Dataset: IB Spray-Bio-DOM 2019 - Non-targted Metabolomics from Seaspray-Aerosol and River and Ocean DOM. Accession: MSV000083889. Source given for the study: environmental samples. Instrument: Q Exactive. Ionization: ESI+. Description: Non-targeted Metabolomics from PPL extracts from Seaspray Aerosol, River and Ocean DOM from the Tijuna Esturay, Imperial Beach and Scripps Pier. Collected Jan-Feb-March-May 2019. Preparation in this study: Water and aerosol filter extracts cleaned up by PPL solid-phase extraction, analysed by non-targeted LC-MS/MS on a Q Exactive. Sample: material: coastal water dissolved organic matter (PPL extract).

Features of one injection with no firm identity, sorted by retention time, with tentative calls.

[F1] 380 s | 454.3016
- m/z 89.0599, Int. 5 C4H9O2+
- m/z 215.1283, Int. 100 C11H19O4+
- m/z 259.1545, Int. 13
- m/z 303.1808, Int. 10
- m/z 391.2333, Int. 26 C19H35O8+ loss of C2H9NO
- m/z 454.3026, Int. 10 C21H44NO9+ precursor
What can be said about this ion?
Likely formula C21H40O9 ([M+NH4]+, ion C21H44NO9+).

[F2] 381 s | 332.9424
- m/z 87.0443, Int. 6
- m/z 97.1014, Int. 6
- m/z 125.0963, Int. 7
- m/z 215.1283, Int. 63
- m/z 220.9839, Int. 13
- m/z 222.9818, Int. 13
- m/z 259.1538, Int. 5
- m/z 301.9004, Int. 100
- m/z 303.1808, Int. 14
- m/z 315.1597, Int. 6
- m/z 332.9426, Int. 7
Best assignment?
Mass differences fit CH5N to 301.9004. Small ions: 125.0963 C8H13O+, 97.1014 C7H13+, 87.0443 C4H7O2+.

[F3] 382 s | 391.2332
- m/z 83.0858, Int. 5 C6H11+
- m/z 89.0599, Int. 10 C4H9O2+
- m/z 97.1013, Int. 14 C7H13+
- m/z 99.0442, Int. 19 C5H7O2+
- m/z 107.0856, Int. 6 C8H11+
- m/z 125.0963, Int. 14 C8H13O+
- m/z 149.0236, Int. 67 C8H5O3+
- m/z 167.0341, Int. 7 C8H7O4+
- m/z 197.1174, Int. 15 C11H17O3+ loss of C8H18O5
- m/z 215.1282, Int. 100 C11H19O4+ loss of C8H16O4
- m/z 259.1544, Int. 38 C13H23O5+ loss of C6H12O3
- m/z 303.1807, Int. 16 C15H27O6+ loss of C4H8O2
- m/z 347.2075, Int. 4 C17H31O7+ loss of C2H4O
- m/z 391.2317, Int. 6 C19H35O8+ precursor
Which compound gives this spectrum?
Likely formula C19H34O8 ([M+H]+, ion C19H35O8+).
Ranked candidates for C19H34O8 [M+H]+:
  O=C1CCCCCCCC(=O)OCCOCCOCCOCCOCCO1 (in silico), p=0.16
  other, p=0.84

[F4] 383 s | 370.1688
- m/z 81.0701, Int. 7 C6H9+
- m/z 84.0447, Int. 73 C4H6NO+
- m/z 85.0650, Int. 7 C5H9O+
- m/z 94.0653, Int. 18 C6H8N+
- m/z 109.0650, Int. 12 C7H9O+
- m/z 111.0265, Int. 7 C6H7S+
- m/z 116.0166, Int. 4 C4H6NOS+
- m/z 118.0323, Int. 6 C4H8NOS+
- m/z 127.0756, Int. 14 C7H11O2+
- m/z 128.0531, Int. 100 C6H10NS+
- m/z 184.0794, Int. 15 C9H14NOS+ loss of C9H14O4
- m/z 310.1472, Int. 9 C16H24NO3S+ loss of C2H4O2
- m/z 370.1683, Int. 13 C18H28NO5S+ precursor
Identity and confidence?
Likely formula C18H27NO5S ([M+H]+, ion C18H28NO5S+).

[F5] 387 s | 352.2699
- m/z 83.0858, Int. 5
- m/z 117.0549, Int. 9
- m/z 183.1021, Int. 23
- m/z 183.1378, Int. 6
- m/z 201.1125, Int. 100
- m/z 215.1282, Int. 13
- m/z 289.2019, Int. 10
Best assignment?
Ion formula C17H38NO6+; adduct and structure open. This scan alone may not settle the call. Much of the strong signal is not assigned to this ion.

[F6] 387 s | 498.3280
- m/z 89.0599, Int. 6 C4H9O2+
- m/z 133.0862, Int. 4
- m/z 215.1283, Int. 100 C11H19O4+
- m/z 259.1544, Int. 15 C13H23O5+
- m/z 303.1808, Int. 13
- m/z 347.2072, Int. 7
- m/z 435.2596, Int. 22 C21H39O9+ loss of C2H9NO
- m/z 498.3286, Int. 13 C23H48NO10+ precursor
What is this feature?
Likely formula C23H44O10 ([M+NH4]+, ion C23H48NO10+).

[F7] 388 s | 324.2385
- m/z 79.0545, Int. 5 C6H7+
- m/z 81.0701, Int. 14 C6H9+
- m/z 89.0599, Int. 27 C4H9O2+
- m/z 93.0700, Int. 14 C7H9+
- m/z 95.0856, Int. 7 C7H11+
- m/z 97.0649, Int. 9 C6H9O+
- m/z 97.1013, Int. 5 C7H13+
- m/z 99.0441, Int. 4 C5H7O2+
- m/z 111.1170, Int. 6 C8H15+
- m/z 121.1013, Int. 30 C9H13+
- m/z 133.0861, Int. 12
- m/z 139.1119, Int. 70 C9H15O+ loss of C6H19NO5
- m/z 151.0967, Int. 10 C6H15O4+ loss of C9H19NO2
- m/z 157.1226, Int. 8 C9H17O2+ loss of C6H17NO4
- m/z 183.1382, Int. 100
- m/z 201.1487, Int. 24
- m/z 245.1752, Int. 5 C13H25O4+ loss of C2H9NO2
- m/z 289.2014, Int. 98 C15H29O5+ loss of H2O + NH3
Which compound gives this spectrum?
Likely formula C15H30O6 ([M+NH4]+, ion C15H34NO6+). Likely class: Fatty Acyls.
Ranked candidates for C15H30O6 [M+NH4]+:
  O=C(CCCCCCCCO)OCCOCCOCCO (in silico), p=0.07
  O=C(O)CCCCCCCCOCCOCCOCCO (in silico), p=0.03
  other, p=0.90

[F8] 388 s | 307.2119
- m/z 79.0545, Int. 6 C6H7+
- m/z 81.0702, Int. 17 C6H9+
- m/z 89.0599, Int. 28 C4H9O2+
- m/z 93.0700, Int. 19 C7H9+
- m/z 95.0857, Int. 9 C7H11+
- m/z 97.0650, Int. 11 C6H9O+
- m/z 97.1013, Int. 6 C7H13+
- m/z 99.0442, Int. 6 C5H7O2+
- m/z 111.1170, Int. 6 C8H15+ loss of C7H16O6
- m/z 121.1014, Int. 33 C9H13+ loss of C6H18O6
- m/z 133.0861, Int. 10
- m/z 139.1120, Int. 67 C9H15O+ loss of C6H16O5
- m/z 151.0968, Int. 9 C6H15O4+ loss of C9H16O2
- m/z 157.1225, Int. 6 C9H17O2+ loss of C6H14O4
- m/z 183.1383, Int. 100
- m/z 201.1487, Int. 21 C11H21O3+ loss of C4H10O3
- m/z 245.1753, Int. 5 C13H25O4+ loss of C2H6O2
- m/z 289.2016, Int. 49 C15H29O5+ loss of H2O
What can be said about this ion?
Likely formula C15H30O6 ([M+H]+, ion C15H31O6+). Likely class: Fatty Acyls.

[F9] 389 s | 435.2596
- m/z 83.0858, Int. 5 C6H11+
- m/z 89.0600, Int. 17 C4H9O2+
- m/z 97.1014, Int. 14 C7H13+
- m/z 99.0443, Int. 18 C5H7O2+
- m/z 107.0857, Int. 6 C8H11+
- m/z 125.0964, Int. 14 C8H13O+
- m/z 133.0862, Int. 5
- m/z 197.1176, Int. 14 C11H17O3+
- m/z 215.1284, Int. 100 C11H19O4+
- m/z 241.1435, Int. 4 C13H21O4+ loss of C8H18O5
- m/z 259.1546, Int. 38 C13H23O5+ loss of C8H16O4
- m/z 303.1809, Int. 19 C15H27O6+ loss of C6H12O3
- m/z 347.2072, Int. 5 C17H31O7+ loss of C4H8O2
Annotation?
Likely formula C21H38O9 ([M+H]+, ion C21H39O9+).
Ranked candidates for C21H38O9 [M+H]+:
  O=C1CCCCCCCC(=O)OCCOCCOCCOCCOCCOCCO1 (in silico), p=0.17
  other, p=0.83

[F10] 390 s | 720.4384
- m/z 83.0858, Int. 9 C6H11+
- m/z 87.0443, Int. 5 C4H7O2+
- m/z 89.0599, Int. 41 C4H9O2+
- m/z 99.0443, Int. 5 C5H7O2+
- m/z 111.0806, Int. 5 C7H11O+
- m/z 133.0861, Int. 26
- m/z 177.1125, Int. 7 C8H17O4+
- m/z 183.1019, Int. 10 C10H15O3+
- m/z 201.1125, Int. 100 C10H17O4+
- m/z 215.1283, Int. 12 C11H19O4+
- m/z 245.1388, Int. 28 C12H21O5+
- m/z 289.1651, Int. 24 C14H25O6+
- m/z 333.1913, Int. 15 C16H29O7+
Annotation?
Likely formula C32H62O16 ([M+NH4]+, ion C32H66NO16+).
Ranked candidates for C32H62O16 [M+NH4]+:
  O=C(CCCCCCC(=O)OCCOCCOCCOCCOCCOCCO)OCCOCCOCCOCCOCCOCCO (in silico), p=0.08
  O=C(O)CCCCCCC(=O)OCCOCCOCCOCCOCCOCCOCCOCCOCCOCCOCCOCCO (in silico), p=0.08
  other, p=0.84

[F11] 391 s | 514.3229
- m/z 89.0599, Int. 12 C4H9O2+
- m/z 97.1013, Int. 6 C7H13+
- m/z 125.0963, Int. 7 C8H13O+
- m/z 133.0861, Int. 7
- m/z 182.1543, Int. 7 C11H20NO+
- m/z 197.1175, Int. 4 C11H17O3+
- m/z 215.1283, Int. 59 C11H19O4+
- m/z 259.1545, Int. 100 C13H23O5+
- m/z 303.1807, Int. 12
- m/z 347.2072, Int. 5
- m/z 435.2598, Int. 5 C21H39O9+ loss of C2H9NO2
- m/z 479.2861, Int. 8 C23H43O10+ loss of H2O + NH3
Identity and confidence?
Likely formula C23H44O11 ([M+NH4]+, ion C23H48NO11+).
Ranked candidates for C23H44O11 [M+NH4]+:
  O=C(O)CCCCCCCC(=O)OCCOCCOCCOCCOCCOCCOCCO (in silico), p=0.15
  O=C(CCCCCCCC(=O)OCCOCCOCCOCCO)OCCOCCOCCO (in silico), p=0.07
  other, p=0.78

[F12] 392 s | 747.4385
- m/z 83.0858, Int. 9 C6H11+
- m/z 87.0443, Int. 5 C4H7O2+
- m/z 89.0599, Int. 30 C4H9O2+
- m/z 99.0442, Int. 4 C5H7O2+
- m/z 111.0806, Int. 5 C7H11O+
- m/z 133.0861, Int. 19
- m/z 183.1018, Int. 9 C10H15O3+
- m/z 201.1125, Int. 100 C10H17O4+
- m/z 227.1280, Int. 4 C12H19O4+
- m/z 245.1389, Int. 21 C12H21O5+
- m/z 289.1651, Int. 14 C14H25O6+
- m/z 333.1917, Int. 5 C16H29O7+
What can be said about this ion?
Ion formula probably C34H67O17+.
Ranked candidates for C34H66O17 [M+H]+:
  O=C(O)CCCCCCC(=O)OCCOCCOCCOCCOCCOCCOCCOCCOCCOCCOCCOCCOCCO (in silico), p=0.13
  other, p=0.87

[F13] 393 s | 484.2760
- m/z 89.0599, Int. 6 C4H9O2+
- m/z 97.1014, Int. 5 C7H13+
- m/z 103.0392, Int. 6 C4H7O3+
- m/z 125.0964, Int. 6 C8H13O+
- m/z 215.1284, Int. 100 C11H19O4+
- m/z 259.1546, Int. 17 C13H23O5+
- m/z 303.1809, Int. 6 C15H27O6+ loss of C6H15NO5
- m/z 347.2071, Int. 5 C17H31O7+ loss of C4H11NO4
- m/z 449.2391, Int. 13 C21H37O10+ loss of H2O + NH3
Annotation?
Likely formula C21H38O11 ([M+NH4]+, ion C21H42NO11+). Likely class: Carboxylic acids and derivatives.
Ranked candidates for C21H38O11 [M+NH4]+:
  O=C(O)CCCCCCCC(=O)OCCOCCOCCOCCOCCOCC(=O)O (in silico), p=0.12
  other, p=0.88

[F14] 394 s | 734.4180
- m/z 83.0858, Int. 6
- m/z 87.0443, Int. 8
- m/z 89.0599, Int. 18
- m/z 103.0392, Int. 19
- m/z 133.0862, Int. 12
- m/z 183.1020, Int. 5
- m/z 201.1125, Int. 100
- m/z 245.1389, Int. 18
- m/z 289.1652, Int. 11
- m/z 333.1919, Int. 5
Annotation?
Formula candidates: C32H64NO17+ 0.70. If right, neutral C32H60O17, [M+NH4]+. Assuming C32H64NO17+: assigned ions: 333.1919 C16H29O7+, 289.1652 C14H25O6+, 245.1389 C12H21O5+, 201.1125 C10H17O4+, 183.1020 C10H15O3+, 103.0392 C4H7O3+, 89.0599 C4H9O2+, 87.0443 C4H7O2+, 83.0858 C6H11+.

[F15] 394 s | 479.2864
- m/z 83.0858, Int. 4 C6H11+
- m/z 89.0599, Int. 21 C4H9O2+
- m/z 97.1014, Int. 14 C7H13+
- m/z 99.0443, Int. 16 C5H7O2+
- m/z 107.0857, Int. 6 C8H11+
- m/z 125.0964, Int. 14 C8H13O+
- m/z 133.0862, Int. 7
- m/z 197.1176, Int. 14 C11H17O3+
- m/z 215.1284, Int. 100 C11H19O4+
- m/z 241.1439, Int. 5 C13H21O4+
- m/z 259.1546, Int. 38 C13H23O5+
- m/z 303.1808, Int. 21 C15H27O6+ loss of C8H16O4
- m/z 347.2074, Int. 5 C17H31O7+ loss of C6H12O3
Best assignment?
Likely formula C23H42O10 ([M+H]+, ion C23H43O10+).
Ranked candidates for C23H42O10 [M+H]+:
  O=C1CCCCCCCC(=O)OCCOCCOCCOCCOCCOCCOCCO1 (in silico), p=0.22
  other, p=0.78
